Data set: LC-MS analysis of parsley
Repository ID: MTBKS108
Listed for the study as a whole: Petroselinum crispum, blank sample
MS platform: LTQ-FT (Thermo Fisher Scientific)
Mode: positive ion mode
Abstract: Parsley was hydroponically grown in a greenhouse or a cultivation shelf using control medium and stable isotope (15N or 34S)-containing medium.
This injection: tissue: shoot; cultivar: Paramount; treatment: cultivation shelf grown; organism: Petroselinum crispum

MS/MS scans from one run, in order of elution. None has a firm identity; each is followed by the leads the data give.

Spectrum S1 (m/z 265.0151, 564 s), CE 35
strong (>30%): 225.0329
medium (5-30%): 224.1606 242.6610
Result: Reads as inorganic or metal-containing ion. A better scan would help confirm this. (p = 0.78)

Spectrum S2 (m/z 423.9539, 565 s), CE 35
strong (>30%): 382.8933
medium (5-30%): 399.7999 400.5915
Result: Reads as inorganic or metal-containing ion. A better scan would help confirm this. (p = 0.78)

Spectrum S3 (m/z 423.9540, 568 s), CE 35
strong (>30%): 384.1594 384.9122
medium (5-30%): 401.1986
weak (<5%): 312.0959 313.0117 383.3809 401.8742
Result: Reads as inorganic or metal-containing ion. (p = 0.80)

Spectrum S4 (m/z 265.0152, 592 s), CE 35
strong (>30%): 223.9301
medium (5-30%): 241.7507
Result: Reads as inorganic or metal-containing ion. A better scan would help confirm this. (p = 0.78)

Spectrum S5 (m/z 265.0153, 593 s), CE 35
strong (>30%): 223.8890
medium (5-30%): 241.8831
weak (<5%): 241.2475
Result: Reads as inorganic or metal-containing ion. A better scan would help confirm this. (p = 0.78)

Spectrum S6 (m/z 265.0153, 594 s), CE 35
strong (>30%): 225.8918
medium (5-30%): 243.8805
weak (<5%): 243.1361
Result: Reads as inorganic or metal-containing ion. A better scan would help confirm this. (p = 0.78)

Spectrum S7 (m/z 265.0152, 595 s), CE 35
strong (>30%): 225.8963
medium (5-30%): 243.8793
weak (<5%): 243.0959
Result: Reads as inorganic or metal-containing ion. A better scan would help confirm this. (p = 0.78)

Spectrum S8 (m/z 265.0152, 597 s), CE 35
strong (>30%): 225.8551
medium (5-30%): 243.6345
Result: Reads as inorganic or metal-containing ion. A better scan would help confirm this. (p = 0.78)

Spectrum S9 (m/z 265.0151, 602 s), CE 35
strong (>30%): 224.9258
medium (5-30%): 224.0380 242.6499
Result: Reads as inorganic or metal-containing ion. A better scan would help confirm this. (p = 0.78)

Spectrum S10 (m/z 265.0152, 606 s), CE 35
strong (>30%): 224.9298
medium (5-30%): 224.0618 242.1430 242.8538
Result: Reads as inorganic or metal-containing ion. (p = 0.65)

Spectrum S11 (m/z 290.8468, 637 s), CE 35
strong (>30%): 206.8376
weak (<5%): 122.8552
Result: Reads as inorganic or metal-containing ion. A better scan would help confirm this. (p = 0.78)

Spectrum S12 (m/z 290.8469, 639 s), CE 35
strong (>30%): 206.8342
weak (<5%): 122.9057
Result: Reads as inorganic or metal-containing ion. A better scan would help confirm this. (p = 0.78)

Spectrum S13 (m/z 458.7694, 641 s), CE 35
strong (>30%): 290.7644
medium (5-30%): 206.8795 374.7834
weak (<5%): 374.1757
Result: Reads as inorganic or metal-containing ion. (p = 0.65)

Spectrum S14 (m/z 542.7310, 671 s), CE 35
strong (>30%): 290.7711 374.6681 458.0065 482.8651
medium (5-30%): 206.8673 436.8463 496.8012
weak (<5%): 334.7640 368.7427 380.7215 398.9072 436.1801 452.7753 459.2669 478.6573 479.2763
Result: Reads as inorganic or metal-containing ion. (p = 0.65)

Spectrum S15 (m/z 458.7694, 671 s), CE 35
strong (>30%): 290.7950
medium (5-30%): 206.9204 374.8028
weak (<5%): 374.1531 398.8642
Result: Reads as inorganic or metal-containing ion. (p = 0.80)

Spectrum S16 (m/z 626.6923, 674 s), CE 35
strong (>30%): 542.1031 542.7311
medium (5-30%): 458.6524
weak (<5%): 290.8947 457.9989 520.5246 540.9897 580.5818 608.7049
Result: Reads as inorganic or metal-containing ion. (p = 0.65)
